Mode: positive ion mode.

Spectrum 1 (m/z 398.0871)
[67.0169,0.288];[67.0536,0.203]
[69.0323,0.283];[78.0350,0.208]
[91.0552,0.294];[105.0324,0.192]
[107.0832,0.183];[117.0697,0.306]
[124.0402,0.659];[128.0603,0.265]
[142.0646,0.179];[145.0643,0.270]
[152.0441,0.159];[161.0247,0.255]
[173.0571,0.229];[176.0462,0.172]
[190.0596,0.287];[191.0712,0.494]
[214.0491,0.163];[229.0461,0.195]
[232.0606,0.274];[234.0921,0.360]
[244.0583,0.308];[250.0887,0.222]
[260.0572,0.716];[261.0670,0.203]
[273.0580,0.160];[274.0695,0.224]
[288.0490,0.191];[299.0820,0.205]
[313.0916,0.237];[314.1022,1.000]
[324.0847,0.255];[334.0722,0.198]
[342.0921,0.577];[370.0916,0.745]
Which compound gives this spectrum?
Losses from the precursor: CO to 370.0916, CH2O2 + H2O to 334.0722, C2H2O3 to 324.0847. No formula scored well. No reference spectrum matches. Observed at 0.6 min.

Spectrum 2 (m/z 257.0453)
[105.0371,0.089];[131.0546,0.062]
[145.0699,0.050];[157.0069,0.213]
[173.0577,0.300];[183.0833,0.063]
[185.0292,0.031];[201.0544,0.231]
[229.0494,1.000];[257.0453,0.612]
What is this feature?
Best ion formula, uncertain: C14H9O5+. Observed at 0.6 min.
Fragment ions: 173.0577: C11H9O2+ loss of C3O3 | 201.0544: C12H9O3+ loss of C2O2 | 229.0494: C13H9O4+ loss of CO | 257.0453: C14H9O5+ precursor

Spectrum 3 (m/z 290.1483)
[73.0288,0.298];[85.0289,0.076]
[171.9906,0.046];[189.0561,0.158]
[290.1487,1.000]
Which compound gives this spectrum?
Likely formula C13H21N3O3 ([M+Na]+, ion C13H21N3NaO3+). Likely class: Carboxylic acids and derivatives. Another ion of the same compound would help confirm this. Observed at 0.7 min.
Fragment ions: 73.0288: C3H5O2+ | 85.0289: C4H5O2+ | 290.1487: C13H21N3NaO3+ precursor

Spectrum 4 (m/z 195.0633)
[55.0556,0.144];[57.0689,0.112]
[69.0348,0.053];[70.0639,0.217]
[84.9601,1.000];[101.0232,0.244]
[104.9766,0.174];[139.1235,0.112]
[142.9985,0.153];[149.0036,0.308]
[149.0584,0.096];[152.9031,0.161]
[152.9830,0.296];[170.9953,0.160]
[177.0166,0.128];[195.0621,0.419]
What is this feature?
Fragments with one fitting formula: 57.0689 C4H9+, 55.0556 C4H7+. No formula scored well. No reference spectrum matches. Observed at 0.8 min.

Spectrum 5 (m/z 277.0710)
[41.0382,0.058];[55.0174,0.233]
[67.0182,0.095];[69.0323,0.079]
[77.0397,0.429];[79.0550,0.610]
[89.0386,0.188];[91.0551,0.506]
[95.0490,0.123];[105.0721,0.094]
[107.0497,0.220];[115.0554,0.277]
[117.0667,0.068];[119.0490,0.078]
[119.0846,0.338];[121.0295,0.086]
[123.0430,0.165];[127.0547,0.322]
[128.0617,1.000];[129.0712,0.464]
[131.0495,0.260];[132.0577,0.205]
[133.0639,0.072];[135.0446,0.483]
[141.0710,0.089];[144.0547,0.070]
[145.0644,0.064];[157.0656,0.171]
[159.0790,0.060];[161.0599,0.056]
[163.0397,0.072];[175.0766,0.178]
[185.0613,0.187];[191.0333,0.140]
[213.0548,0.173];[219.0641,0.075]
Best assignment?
Likely formula C14H12O6 ([M+H]+, ion C14H13O6+). Observed at 0.8 min.
Fragment ions: 41.0382: C3H5+ | 55.0174: C3H3O+ | 67.0182: C4H3O+ | 69.0323: C4H5O+ | 77.0397: C6H5+ | 79.0550: C6H7+ | 89.0386: C7H5+ | 91.0551: C7H7+ | 95.0490: C6H7O+ | 107.0497: C7H7O+ | 115.0554: C9H7+ | 119.0490: C8H7O+ | 121.0295: C7H5O2+ | 123.0430: C7H7O2+ | 127.0547: C10H7+ | 129.0712: C10H9+ | 131.0495: C9H7O+ | 135.0446: C8H7O2+ | 141.0710: C11H9+ | 145.0644: C10H9O+ | 157.0656: C11H9O+ | 159.0790: C11H11O+ | 161.0599: C10H9O2+ | 163.0397: C9H7O3+ | 175.0766: C11H11O2+ | 185.0613: C12H9O2+ loss of C2H4O4 | 191.0333: C10H7O4+ loss of C4H6O2 | 213.0548: C13H9O3+ loss of CH2O2 + H2O | 219.0641: C12H11O4+ loss of C2H2O2

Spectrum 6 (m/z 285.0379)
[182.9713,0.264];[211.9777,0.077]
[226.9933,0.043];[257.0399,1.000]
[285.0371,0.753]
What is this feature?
Likely formula C13H10O6 ([M+Na]+, ion C13H10NaO6+). Another ion of the same compound would help confirm this. Observed at 0.9 min.
Fragment ions: 257.0399: C12H10NaO5+ loss of CO | 285.0371: C13H10NaO6+ precursor

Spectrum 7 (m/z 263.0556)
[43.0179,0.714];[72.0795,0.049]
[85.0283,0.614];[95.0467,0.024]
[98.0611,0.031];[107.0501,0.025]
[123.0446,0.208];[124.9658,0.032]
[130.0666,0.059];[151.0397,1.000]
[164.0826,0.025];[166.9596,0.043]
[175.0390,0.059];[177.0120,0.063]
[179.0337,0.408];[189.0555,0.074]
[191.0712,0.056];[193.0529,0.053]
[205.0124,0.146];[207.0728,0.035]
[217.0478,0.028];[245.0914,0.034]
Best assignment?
Likely formula C13H10O6 ([M+H]+, ion C13H11O6+). Observed at 0.9 min.
Fragment ions: 43.0179: C2H3O+ | 85.0283: C4H5O2+ | 123.0446: C7H7O2+ | 151.0397: C8H7O3+ | 175.0390: C10H7O3+ loss of C3H4O3 | 179.0337: C9H7O4+ loss of C4H4O2 | 189.0555: C11H9O3+ loss of C2H2O3 | 191.0712: C11H11O3+ loss of C2O3
Chance of each structure for C13H10O6 [M+H]+: CC1=CC(=O)C(=Cc2c(O)cc(C)oc2=O)C(=O)O1 (24%) | Erubescenschromone A, CC1=CC(=O)C2(COc3cc(O)c(O)cc3C2=O)O1 (5%) | something else (71%)

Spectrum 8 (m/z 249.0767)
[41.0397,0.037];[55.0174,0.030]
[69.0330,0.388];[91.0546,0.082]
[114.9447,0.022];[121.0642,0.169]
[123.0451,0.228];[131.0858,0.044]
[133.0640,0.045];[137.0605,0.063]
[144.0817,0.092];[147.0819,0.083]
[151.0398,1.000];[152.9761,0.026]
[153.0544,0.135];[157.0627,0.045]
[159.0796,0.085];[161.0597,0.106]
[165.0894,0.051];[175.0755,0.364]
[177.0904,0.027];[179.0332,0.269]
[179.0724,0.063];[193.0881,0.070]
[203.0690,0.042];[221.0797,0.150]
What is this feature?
Best ion formula, uncertain: C13H13O5+. Observed at 0.9 min.
Fragment ions: 69.0330: C4H5O+ | 91.0546: C7H7+ | 121.0642: C8H9O+ | 123.0451: C7H7O2+ | 131.0858: C10H11+ | 133.0640: C9H9O+ | 137.0605: C8H9O2+ | 147.0819: C10H11O+ | 151.0398: C8H7O3+ loss of C5H6O2 | 153.0544: C8H9O3+ loss of C5H4O2 | 157.0627: C11H9O+ loss of C2H4O4 | 159.0796: C11H11O+ loss of C2H2O4 | 161.0597: C10H9O2+ loss of C3H4O3 | 165.0894: C10H13O2+ loss of C3O3 | 175.0755: C11H11O2+ loss of C2H2O3 | 179.0332: C9H7O4+ loss of C4H6O | 203.0690: C12H11O3+ loss of CH2O2 | 221.0797: C12H13O4+ loss of CO

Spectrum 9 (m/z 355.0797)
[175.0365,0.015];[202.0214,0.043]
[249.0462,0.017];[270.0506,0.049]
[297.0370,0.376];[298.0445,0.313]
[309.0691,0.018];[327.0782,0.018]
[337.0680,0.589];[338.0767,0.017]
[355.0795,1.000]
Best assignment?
Best ion formula, uncertain: C19H15O7+. Observed at 0.9 min.
Fragment ions: 297.0370: C16H9O6+ loss of C3H6O | 337.0680: C19H13O6+ loss of H2O | 355.0795: C19H15O7+ precursor

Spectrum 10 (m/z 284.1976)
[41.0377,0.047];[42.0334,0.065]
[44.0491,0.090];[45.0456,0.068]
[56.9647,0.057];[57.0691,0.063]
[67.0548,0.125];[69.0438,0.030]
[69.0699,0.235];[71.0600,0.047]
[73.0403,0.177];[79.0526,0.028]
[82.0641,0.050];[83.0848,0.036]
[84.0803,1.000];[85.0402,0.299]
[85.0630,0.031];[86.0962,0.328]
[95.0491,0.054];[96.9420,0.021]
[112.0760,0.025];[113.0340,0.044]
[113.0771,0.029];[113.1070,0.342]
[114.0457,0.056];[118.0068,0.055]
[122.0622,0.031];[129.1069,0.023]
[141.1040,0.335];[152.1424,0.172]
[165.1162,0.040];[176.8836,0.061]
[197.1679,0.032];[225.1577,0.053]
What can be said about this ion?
Ion formula C14H26N3O3+; adduct and structure open. A better scan would help confirm this. Observed at 1.0 min.
Fragment ions: 41.0377: C3H5+ | 42.0334: C2H4N+ | 44.0491: C2H6N+ | 57.0691: C4H9+ | 67.0548: C5H7+ | 69.0699: C5H9+ | 71.0600: C3H7N2+ | 73.0403: C2H5N2O+ | 82.0641: C5H8N+ | 84.0803: C5H10N+ | 85.0402: C3H5N2O+ | 86.0962: C5H12N+ | 95.0491: C6H7O+ | 113.0340: C4H5N2O2+ | 113.1070: C6H13N2+ | 152.1424: C10H18N+ | 225.1577: C12H21N2O2+ loss of C2H5NO
Chance of each structure for C14H25N3O3 [M+H]+: CC(=O)NCCCCC1NC(=O)C(CC(C)C)NC1=O (in silico) (12%) | something else (88%)

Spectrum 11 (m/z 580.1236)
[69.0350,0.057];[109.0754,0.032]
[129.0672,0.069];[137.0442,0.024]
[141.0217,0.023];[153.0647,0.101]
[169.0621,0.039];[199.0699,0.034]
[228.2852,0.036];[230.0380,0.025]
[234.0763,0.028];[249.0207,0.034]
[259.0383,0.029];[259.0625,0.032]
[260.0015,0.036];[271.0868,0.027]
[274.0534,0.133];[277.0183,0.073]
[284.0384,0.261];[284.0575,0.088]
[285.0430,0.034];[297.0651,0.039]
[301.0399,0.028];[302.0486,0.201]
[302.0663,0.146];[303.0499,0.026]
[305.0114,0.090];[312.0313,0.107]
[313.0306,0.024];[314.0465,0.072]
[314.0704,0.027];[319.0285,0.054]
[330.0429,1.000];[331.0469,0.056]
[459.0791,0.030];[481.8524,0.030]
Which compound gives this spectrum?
Best ion formula, uncertain: C24H26N3O12S+. Observed at 1.0 min.
Fragment ions: 69.0350: C4H5O+ | 129.0672: C5H9N2O2+ | 153.0647: C7H9N2O2+

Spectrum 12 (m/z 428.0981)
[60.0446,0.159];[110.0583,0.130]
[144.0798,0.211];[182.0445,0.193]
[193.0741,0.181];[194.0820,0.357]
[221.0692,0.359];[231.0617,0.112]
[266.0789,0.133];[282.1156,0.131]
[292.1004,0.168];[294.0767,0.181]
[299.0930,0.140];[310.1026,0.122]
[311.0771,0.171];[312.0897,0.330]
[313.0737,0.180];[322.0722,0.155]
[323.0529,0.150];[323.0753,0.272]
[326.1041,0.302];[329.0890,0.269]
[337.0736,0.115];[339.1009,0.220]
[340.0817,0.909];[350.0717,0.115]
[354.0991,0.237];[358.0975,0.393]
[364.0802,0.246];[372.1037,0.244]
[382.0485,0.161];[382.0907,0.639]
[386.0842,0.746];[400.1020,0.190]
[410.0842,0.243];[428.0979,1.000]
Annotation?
Best ion formula, uncertain: C21H18NO9+. A better scan would help confirm this. Observed at 1.0 min.
Fragment ions: 60.0446: C2H6NO+ | 110.0583: C6H8NO+ | 144.0798: C10H10N+ | 182.0445: C8H8NO4+ | 194.0820: C10H12NO3+ | 266.0789: C16H12NO3+ | 294.0767: C17H12NO4+ | 322.0722: C18H12NO5+ | 323.0529: C18H11O6+ | 323.0753: C15H15O8+ | 326.1041: C18H16NO5+ | 337.0736: C19H13O6+ loss of C2H5NO3 | 340.0817: C18H14NO6+ loss of C3H4O3 | 354.0991: C19H16NO6+ loss of C2H2O3 | 364.0802: C20H14NO6+ loss of CH2O2 + H2O | 372.1037: C19H18NO7+ loss of C2O2 | 382.0907: C20H16NO7+ loss of CH2O2 | 386.0842: C19H16NO8+ loss of C2H2O | 400.1020: C20H18NO8+ loss of CO | 410.0842: C21H16NO8+ loss of H2O | 428.0979: C21H18NO9+ precursor

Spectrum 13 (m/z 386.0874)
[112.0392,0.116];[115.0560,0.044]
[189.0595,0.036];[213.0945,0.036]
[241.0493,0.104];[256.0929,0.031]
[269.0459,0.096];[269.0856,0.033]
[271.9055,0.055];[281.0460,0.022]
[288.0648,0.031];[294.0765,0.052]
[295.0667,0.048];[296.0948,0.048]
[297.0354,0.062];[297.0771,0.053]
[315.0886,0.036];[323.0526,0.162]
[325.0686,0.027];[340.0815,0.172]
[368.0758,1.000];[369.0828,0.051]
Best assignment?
Best ion formula, uncertain: C19H16NO8+. Observed at 1.3 min.
Fragment ions: 112.0392: C5H6NO2+ | 241.0493: C14H9O4+ | 294.0765: C17H12NO4+ loss of C2H4O4 | 297.0354: C16H9O6+ loss of C3H7NO2 | 297.0771: C17H13O5+ loss of C2H3NO3 | 323.0526: C18H11O6+ loss of CH5NO2 | 340.0815: C18H14NO6+ loss of CH2O2 | 368.0758: C19H14NO7+ loss of H2O

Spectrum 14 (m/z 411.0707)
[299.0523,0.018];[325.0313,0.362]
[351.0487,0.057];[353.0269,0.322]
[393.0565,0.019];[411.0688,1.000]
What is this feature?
Likely formula C19H16O9 ([M+Na]+, ion C19H16NaO9+). Another ion of the same compound would help confirm this. Observed at 1.3 min.
Fragment ions: 393.0565: C19H14NaO8+ loss of H2O | 411.0688: C19H16NaO9+ precursor

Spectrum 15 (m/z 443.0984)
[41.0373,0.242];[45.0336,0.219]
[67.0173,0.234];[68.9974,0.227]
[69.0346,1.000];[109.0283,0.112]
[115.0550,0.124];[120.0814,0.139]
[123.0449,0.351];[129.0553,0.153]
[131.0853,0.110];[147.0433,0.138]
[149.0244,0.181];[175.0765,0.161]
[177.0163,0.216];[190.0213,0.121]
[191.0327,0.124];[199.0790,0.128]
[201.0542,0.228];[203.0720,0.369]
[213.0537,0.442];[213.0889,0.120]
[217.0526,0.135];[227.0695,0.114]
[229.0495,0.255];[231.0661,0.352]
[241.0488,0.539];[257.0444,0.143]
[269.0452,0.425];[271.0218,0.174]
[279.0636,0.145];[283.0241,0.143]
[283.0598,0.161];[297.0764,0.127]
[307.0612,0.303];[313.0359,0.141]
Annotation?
Fragments with one fitting formula: 45.0336 C2H5O+, 41.0373 C3H5+. Formula candidates: C22H19O10+ 0.30. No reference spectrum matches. Observed at 1.4 min.

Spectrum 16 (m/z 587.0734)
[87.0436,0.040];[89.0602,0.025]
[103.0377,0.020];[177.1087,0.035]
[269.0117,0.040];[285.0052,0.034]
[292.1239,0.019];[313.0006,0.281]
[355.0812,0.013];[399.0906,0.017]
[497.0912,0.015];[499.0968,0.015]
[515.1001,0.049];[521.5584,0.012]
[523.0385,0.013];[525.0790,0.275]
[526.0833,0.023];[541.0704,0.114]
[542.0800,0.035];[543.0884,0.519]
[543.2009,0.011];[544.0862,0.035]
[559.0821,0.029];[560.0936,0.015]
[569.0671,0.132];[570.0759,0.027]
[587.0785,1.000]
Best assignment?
Losses from the precursor: H2O to 569.0671, CH2O2 to 541.0704. Fragments with one fitting formula: 87.0436 C4H7O2+. No formula scored well. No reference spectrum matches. Observed at 1.5 min.

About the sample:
Sample origin: Penicillium phoeniceum
Acquired on: 6545 Q-TOF LC/MS
Time: 11 days
Genotype: wild type
Extract: diluted in acetonitrile
Strain: CBS 249.31
Medium: CY90
Project: Phoenicin switch: Penicillium atrosanguineum on various growth media dataset 2
Keywords: Penicillium, phoenicin
Accession: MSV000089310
